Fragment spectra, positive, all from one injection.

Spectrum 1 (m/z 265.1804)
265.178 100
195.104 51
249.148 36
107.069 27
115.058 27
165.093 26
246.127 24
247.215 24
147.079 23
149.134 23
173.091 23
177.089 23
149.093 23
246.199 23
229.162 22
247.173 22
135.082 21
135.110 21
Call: Ion formula probably C16H25O3+. RT = 5.6 min

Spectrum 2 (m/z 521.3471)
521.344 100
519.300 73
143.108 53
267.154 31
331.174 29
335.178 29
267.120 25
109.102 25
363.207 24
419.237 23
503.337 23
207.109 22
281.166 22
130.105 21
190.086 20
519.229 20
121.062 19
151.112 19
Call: Neutral losses: H2O to 503.337. By mass alone: 143.108 C8H15O2+, 109.102 C8H13+. No confident formula. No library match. RT = 4.5 min

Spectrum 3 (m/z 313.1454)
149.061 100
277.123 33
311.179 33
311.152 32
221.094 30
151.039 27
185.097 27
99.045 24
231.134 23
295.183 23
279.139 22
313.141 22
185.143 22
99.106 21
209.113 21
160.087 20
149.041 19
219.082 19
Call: Neutral losses: 2 H2O to 277.123. No confident formula. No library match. RT = 2.7 min

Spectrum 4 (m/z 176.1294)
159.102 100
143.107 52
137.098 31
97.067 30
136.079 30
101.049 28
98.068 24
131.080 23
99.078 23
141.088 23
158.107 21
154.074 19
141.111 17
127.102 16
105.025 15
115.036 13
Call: Ion formula probably C8H18NO3+. Some main peaks are unassigned, so the spectrum may be mixed. RT = 1.5 min

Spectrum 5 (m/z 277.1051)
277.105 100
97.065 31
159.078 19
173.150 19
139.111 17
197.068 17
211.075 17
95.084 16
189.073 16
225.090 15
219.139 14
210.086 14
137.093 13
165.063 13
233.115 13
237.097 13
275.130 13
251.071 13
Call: Neutral losses: CO2 to 233.115. No confident formula. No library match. RT = 3.5 min

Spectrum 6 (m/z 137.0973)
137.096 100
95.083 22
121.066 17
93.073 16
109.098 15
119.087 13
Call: Ion formula probably C9H13O+. RT = 3.6 min

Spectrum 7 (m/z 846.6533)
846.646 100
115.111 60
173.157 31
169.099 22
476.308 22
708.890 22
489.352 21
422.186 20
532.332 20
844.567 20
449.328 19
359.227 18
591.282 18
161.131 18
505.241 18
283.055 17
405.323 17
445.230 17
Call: Ion formula probably C43H92NO14+. This ion alone may not settle the call. RT = 7.6 min

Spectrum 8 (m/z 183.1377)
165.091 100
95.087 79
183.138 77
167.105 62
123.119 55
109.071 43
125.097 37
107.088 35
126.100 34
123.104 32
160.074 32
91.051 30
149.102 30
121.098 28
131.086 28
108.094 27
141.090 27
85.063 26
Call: Ion formula probably C11H19O2+. Some main peaks are unassigned, so the spectrum may be mixed. RT = 3.0 min

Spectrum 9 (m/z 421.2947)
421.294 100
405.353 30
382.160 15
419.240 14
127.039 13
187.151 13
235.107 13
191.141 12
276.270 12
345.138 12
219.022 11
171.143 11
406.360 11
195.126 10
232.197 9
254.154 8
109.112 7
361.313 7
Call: Ion formula probably C23H42NaO5+. This ion alone may not settle the call. RT = 7.7 min

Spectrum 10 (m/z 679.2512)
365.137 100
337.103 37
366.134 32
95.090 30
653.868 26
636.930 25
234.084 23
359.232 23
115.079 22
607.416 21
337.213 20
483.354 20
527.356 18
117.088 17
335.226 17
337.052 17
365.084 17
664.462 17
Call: No confident formula. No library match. RT = 9.3 min

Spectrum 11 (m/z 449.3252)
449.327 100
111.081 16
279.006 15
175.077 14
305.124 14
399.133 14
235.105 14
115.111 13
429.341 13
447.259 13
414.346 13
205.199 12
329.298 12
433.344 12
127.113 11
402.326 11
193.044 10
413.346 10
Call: Ion formula probably C27H45O5+. RT = 7.8 min

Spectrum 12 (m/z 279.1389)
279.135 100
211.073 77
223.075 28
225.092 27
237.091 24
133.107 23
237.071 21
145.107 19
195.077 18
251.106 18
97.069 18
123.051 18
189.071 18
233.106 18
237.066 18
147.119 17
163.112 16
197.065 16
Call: Neutral losses: C2H4 to 251.106, C3H6 to 237.091, C4H8 to 223.075. Ranked ion formulas (unconfirmed): C19H19O2+ 0.43. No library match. RT = 3.4 min

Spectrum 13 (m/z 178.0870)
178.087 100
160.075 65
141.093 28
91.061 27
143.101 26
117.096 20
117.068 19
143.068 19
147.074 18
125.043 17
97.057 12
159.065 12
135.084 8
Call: Ion C10H12NO2+, likely [M+H]+ of C10H11NO2; structure open. RT = 2.1 min

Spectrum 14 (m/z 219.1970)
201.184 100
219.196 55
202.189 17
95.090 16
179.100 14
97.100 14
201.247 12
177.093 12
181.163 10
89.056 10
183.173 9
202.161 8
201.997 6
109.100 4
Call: Ion formula probably C12H27O3+. This scan alone may not settle the call. Confidence 0.88. RT = 6.3 min.
Fragment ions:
97.100: C7H13+
109.100: C8H13+
183.173: C12H23O+ (2 H2O lost)
201.184: C12H25O2+ (H2O lost)
219.196: precursor
Possible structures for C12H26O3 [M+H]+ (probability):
8,8-Dimethoxy-2,6-dimethyl-2-octanol, COC(CC(C)CCCC(C)(C)O)OC (20%)
not listed (80%)

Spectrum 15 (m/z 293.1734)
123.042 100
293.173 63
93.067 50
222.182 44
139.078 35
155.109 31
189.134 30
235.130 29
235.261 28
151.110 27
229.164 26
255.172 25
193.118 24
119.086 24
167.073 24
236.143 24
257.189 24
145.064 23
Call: By mass alone: 155.109 C9H15O2+. No confident formula. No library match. RT = 4.3 min

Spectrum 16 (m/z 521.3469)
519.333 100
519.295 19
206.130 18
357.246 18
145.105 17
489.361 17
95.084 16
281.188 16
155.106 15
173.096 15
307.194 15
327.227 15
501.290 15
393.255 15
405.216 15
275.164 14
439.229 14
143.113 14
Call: Ion formula probably C30H49O7+. RT = 5.5 min

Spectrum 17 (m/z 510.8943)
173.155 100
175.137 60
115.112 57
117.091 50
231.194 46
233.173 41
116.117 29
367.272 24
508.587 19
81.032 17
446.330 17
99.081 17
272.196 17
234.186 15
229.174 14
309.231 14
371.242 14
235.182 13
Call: By mass alone: 116.117 C5H14N3+. No confident formula. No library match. RT = 8.1 min

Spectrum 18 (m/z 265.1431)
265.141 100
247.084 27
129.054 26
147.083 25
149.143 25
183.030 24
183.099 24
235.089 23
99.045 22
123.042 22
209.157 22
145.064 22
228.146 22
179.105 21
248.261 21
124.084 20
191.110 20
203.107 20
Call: Ion formula probably C15H21O4+. Some main peaks are unassigned, so the spectrum may be mixed. RT = 3.7 min

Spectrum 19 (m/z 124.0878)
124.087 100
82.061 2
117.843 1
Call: Ion formula probably C6H10N3+. May be an in-source fragment. RT = 9.9 min

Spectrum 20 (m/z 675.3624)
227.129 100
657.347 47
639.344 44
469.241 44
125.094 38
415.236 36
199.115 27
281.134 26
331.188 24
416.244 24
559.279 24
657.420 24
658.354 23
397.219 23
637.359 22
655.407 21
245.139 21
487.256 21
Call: Neutral losses: H2O to 657.347, 2 H2O to 639.344. No confident formula. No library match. RT = 5.0 min

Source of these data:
Instrument: maXis
This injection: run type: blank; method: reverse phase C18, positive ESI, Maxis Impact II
Dataset: Lululemon clothes study
Repository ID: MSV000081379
